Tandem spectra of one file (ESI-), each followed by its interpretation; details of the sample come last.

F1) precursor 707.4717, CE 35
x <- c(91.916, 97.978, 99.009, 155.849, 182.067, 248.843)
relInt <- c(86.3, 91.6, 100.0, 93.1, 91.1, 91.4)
Tentative composition C40H67O10-. A better scan would help confirm this. Much of the strong signal is not assigned to this ion. The spectrum may be mixed. RT = 3.8 min

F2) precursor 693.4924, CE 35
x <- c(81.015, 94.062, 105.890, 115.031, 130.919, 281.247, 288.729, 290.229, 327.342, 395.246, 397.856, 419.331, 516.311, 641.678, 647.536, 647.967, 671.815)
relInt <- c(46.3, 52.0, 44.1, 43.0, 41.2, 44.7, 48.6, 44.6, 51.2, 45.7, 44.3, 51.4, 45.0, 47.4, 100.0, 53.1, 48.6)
Tentative composition C38H68F3O7-. Another ion of the same compound would help confirm this. Much of the strong signal is not assigned to this ion. RT = 3.8 min

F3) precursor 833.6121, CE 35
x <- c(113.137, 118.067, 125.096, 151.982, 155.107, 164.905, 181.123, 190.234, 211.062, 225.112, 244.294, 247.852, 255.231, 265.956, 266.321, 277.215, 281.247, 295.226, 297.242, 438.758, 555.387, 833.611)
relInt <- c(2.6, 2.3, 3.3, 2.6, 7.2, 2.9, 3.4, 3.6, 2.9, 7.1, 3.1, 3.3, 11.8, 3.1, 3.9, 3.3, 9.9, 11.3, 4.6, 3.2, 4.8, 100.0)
Tentative composition C49H85O10-. RT = 3.8 min.
Fragment ions: 833.611 precursor; 555.387 C31H55O8-; 297.242 C18H33O3-; 295.226 C18H31O3-; 281.247 C18H33O2-; 277.215 C18H29O2-; 255.231 C16H31O2-; 225.112 C12H17O4-; 211.062 C10H11O5-; 181.123 C11H17O2-; 155.107 C9H15O2-; 125.096 C8H13O-

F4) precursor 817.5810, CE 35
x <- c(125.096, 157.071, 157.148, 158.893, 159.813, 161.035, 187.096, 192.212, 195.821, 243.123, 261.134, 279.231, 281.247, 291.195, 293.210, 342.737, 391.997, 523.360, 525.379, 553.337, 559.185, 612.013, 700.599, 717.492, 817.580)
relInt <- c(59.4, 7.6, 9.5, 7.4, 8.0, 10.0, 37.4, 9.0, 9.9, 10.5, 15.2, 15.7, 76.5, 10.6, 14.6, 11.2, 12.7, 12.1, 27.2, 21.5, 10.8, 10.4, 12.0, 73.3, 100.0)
Tentative composition C48H81O10-. RT = 3.8 min.
Fragment ions: 817.580 precursor; 717.492 C42H69O9-; 553.337 C30H49O9-; 525.379 C30H53O7-; 523.360 C30H51O7-; 293.210 C18H29O3-; 291.195 C18H27O3-; 281.247 C18H33O2-; 279.231 C18H31O2-; 261.134 C12H21O6-; 243.123 C12H19O5-; 187.096 C9H15O4-; 125.096 C8H13O-

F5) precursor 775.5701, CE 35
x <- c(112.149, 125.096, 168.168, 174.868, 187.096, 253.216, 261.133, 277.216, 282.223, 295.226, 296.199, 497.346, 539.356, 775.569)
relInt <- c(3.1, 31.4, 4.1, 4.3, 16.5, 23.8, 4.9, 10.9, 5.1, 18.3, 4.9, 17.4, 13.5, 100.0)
Tentative composition C46H79O9-. RT = 3.8 min.
Fragment ions: 775.569 precursor; 539.356 C30H51O8-; 497.346 C28H49O7-; 295.226 C18H31O3-; 277.216 C18H29O2-; 261.133 C12H21O6-; 253.216 C16H29O2-; 187.096 C9H15O4-; 125.096 C8H13O-

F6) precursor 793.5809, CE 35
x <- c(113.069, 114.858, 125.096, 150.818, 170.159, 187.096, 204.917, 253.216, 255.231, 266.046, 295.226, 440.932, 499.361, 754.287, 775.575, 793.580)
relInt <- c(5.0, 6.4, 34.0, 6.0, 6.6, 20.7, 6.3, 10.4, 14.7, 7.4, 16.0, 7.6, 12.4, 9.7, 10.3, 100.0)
Tentative composition C46H81O10-. RT = 3.8 min.
Fragment ions: 793.580 precursor; 775.575 C46H79O9-; 499.361 C28H51O7-; 295.226 C18H31O3-; 255.231 C16H31O2-; 253.216 C16H29O2-; 187.096 C9H15O4-; 125.096 C8H13O-

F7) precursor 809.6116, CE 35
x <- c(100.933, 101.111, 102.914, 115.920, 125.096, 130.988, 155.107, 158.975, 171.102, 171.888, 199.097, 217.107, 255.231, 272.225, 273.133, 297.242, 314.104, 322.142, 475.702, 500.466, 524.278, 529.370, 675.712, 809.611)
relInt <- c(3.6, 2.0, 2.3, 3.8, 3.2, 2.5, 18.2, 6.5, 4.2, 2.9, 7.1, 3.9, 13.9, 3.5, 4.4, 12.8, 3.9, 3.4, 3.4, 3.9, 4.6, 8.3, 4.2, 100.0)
Tentative composition C47H85O10-. RT = 3.8 min.
Fragment ions: 809.611 precursor; 529.370 C29H53O8-; 297.242 C18H33O3-; 273.133 C13H21O6-; 255.231 C16H31O2-; 217.107 C10H17O5-; 199.097 C10H15O4-; 171.102 C9H15O3-; 155.107 C9H15O2-; 125.096 C8H13O-

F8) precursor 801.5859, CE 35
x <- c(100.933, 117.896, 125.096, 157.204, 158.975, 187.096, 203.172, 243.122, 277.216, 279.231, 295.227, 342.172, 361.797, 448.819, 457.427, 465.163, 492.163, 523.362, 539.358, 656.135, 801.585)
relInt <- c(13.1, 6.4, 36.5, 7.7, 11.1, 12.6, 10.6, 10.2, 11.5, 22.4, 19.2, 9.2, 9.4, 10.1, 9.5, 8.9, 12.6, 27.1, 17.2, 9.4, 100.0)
Tentative composition C48H81O9-. RT = 3.8 min.
Fragment ions: 801.585 precursor; 539.358 C30H51O8-; 523.362 C30H51O7-; 457.427 C28H57O4-; 295.227 C18H31O3-; 279.231 C18H31O2-; 277.216 C18H29O2-; 243.122 C12H19O5-; 187.096 C9H15O4-; 125.096 C8H13O-

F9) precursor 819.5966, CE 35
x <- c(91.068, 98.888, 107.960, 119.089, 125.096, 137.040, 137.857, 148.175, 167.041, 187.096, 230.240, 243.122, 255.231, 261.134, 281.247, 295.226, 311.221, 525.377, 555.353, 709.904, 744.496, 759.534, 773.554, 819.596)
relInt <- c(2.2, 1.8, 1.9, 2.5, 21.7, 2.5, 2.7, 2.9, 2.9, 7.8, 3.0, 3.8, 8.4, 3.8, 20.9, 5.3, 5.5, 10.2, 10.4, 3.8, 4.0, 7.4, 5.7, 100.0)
Tentative composition C48H83O10-. RT = 3.8 min.
Fragment ions: 819.596 precursor; 773.554 C46H77O9-; 759.534 C45H75O9-; 555.353 C30H51O9-; 525.377 C30H53O7-; 311.221 C18H31O4-; 295.226 C18H31O3-; 281.247 C18H33O2-; 261.134 C12H21O6-; 255.231 C16H31O2-; 243.122 C12H19O5-; 187.096 C9H15O4-; 125.096 C8H13O-

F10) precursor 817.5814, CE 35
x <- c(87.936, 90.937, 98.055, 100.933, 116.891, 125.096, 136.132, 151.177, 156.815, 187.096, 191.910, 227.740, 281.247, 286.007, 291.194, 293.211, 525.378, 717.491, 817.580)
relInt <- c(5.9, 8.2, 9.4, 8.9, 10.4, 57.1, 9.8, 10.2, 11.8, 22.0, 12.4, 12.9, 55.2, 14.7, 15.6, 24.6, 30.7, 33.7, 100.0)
Ion formula C48H81O10-; adduct and structure open. A better scan would help confirm this. RT = 3.8 min.
Fragment ions: 817.580 precursor; 717.491 C42H69O9-; 525.378 C30H53O7-; 293.211 C18H29O3-; 291.194 C18H27O3-; 281.247 C18H33O2-; 187.096 C9H15O4-; 125.096 C8H13O-

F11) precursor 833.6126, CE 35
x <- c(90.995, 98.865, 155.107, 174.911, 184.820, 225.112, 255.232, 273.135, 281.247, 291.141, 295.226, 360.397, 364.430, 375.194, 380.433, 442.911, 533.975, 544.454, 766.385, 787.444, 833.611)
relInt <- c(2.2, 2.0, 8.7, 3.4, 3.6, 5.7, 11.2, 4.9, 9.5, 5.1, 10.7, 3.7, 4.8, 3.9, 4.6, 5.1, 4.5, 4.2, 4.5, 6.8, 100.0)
Tentative composition C49H85O10-. RT = 3.8 min.
Fragment ions: 833.611 precursor; 375.194 C25H27O3-; 295.226 C18H31O3-; 281.247 C18H33O2-; 273.135 C13H21O6-; 255.232 C16H31O2-; 225.112 C12H17O4-; 155.107 C9H15O2-

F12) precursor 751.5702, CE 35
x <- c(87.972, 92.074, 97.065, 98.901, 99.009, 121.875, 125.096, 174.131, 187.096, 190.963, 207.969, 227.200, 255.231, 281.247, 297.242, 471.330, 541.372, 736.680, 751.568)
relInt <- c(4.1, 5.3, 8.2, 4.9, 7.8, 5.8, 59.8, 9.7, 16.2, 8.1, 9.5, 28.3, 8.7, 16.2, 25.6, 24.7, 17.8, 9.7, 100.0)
Tentative composition C44H79O9-. RT = 3.9 min.
Fragment ions: 751.568 precursor; 541.372 C30H53O8-; 471.330 C26H47O7-; 297.242 C18H33O3-; 281.247 C18H33O2-; 255.231 C16H31O2-; 227.200 C14H27O2-; 187.096 C9H15O4-; 125.096 C8H13O-; 99.009 C4H3O3-; 97.065 C6H9O-

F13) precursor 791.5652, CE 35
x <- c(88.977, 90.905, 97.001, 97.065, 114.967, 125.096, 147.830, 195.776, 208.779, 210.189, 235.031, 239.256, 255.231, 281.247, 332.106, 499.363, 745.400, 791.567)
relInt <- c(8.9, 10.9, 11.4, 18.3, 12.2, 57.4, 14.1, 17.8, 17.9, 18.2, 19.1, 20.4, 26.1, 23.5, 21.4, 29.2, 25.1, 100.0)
Tentative composition C46H79O10-. RT = 3.9 min.
Fragment ions: 791.567 precursor; 499.363 C28H51O7-; 281.247 C18H33O2-; 255.231 C16H31O2-; 125.096 C8H13O-; 97.065 C6H9O-

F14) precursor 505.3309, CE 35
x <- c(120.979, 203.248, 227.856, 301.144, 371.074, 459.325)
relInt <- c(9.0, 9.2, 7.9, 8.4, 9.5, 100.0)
Tentative composition C33H45O4-. A better scan would help confirm this. RT = 3.9 min.
Fragment ions: 459.325 C32H43O2-; 301.144 C18H21O4-

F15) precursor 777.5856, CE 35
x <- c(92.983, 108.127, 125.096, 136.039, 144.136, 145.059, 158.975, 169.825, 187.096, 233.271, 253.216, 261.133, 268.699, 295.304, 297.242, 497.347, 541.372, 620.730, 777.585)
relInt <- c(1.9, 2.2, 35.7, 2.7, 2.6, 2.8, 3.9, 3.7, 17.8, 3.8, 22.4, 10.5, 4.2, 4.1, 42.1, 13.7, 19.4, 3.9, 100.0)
Tentative composition C46H81O9-. RT = 3.9 min.
Fragment ions: 777.585 precursor; 541.372 C30H53O8-; 497.347 C28H49O7-; 297.242 C18H33O3-; 261.133 C12H21O6-; 253.216 C16H29O2-; 187.096 C9H15O4-; 125.096 C8H13O-; 92.983 CHO5-

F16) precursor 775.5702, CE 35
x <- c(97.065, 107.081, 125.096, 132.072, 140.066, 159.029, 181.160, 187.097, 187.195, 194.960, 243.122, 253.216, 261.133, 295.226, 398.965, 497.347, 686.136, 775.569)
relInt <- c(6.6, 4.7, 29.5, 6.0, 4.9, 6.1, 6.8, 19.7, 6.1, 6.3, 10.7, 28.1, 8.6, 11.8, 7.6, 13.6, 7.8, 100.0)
Tentative composition C46H79O9-. RT = 3.9 min.
Fragment ions: 775.569 precursor; 497.347 C28H49O7-; 295.226 C18H31O3-; 261.133 C12H21O6-; 253.216 C16H29O2-; 243.122 C12H19O5-; 187.097 C9H15O4-; 181.160 C12H21O-; 159.029 C6H7O5-; 125.096 C8H13O-; 97.065 C6H9O-

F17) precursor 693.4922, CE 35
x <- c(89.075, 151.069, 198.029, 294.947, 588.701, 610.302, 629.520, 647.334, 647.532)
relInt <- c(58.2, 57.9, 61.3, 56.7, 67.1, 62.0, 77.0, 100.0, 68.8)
Tentative composition C38H68F3O7-. Another ion of the same compound would help confirm this. Much of the strong signal is not assigned to this ion. RT = 3.9 min

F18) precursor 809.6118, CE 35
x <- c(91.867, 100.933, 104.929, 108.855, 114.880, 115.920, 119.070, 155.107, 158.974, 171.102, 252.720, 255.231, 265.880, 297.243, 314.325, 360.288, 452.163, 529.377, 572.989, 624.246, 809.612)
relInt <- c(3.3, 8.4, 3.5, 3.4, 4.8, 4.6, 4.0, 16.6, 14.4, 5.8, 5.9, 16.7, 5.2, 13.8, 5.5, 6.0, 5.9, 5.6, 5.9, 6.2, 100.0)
Tentative composition C47H85O10-. A better scan would help confirm this. RT = 3.9 min

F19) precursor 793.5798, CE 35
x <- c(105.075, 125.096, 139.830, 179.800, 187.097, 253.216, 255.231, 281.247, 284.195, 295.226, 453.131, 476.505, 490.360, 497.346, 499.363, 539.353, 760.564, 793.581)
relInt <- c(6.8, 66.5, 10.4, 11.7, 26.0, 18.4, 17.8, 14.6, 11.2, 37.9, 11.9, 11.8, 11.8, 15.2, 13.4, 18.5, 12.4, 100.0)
Tentative composition C46H81O10-. RT = 3.9 min.
Fragment ions: 793.581 precursor; 539.353 C30H51O8-; 499.363 C28H51O7-; 497.346 C28H49O7-; 295.226 C18H31O3-; 281.247 C18H33O2-; 255.231 C16H31O2-; 253.216 C16H29O2-; 187.097 C9H15O4-; 125.096 C8H13O-

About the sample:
Sample origin: Homo sapiens
MS platform: Obitrap ID-X Tribrid
Study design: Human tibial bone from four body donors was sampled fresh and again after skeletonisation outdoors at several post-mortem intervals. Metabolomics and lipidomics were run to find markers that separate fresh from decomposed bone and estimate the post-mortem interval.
Sample: decomposition stage: Fresh; material: tibial bone; clinical group: deceased body donor; time: 2-10 days (fresh, pre-placement); method: HILIC, negative ESI, metabolomics
Project: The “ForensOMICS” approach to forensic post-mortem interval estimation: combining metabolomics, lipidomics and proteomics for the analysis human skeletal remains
